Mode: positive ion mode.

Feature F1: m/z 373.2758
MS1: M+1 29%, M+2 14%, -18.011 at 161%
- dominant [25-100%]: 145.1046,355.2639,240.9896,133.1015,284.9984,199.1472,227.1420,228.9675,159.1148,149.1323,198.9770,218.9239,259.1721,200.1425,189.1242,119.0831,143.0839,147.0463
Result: Tentative composition C24H37O3+. Some main peaks are unassigned, so the spectrum may be mixed. RT = 103 s

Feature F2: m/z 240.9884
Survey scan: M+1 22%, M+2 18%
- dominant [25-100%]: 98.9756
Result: Reads as inorganic or metal-containing ion. (p = 0.80). RT = 104 s

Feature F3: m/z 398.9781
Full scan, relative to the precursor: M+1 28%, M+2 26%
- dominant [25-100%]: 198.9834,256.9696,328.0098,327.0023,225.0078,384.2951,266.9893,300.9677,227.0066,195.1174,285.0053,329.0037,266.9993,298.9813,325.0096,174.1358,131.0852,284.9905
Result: Unassigned. RT = 104 s
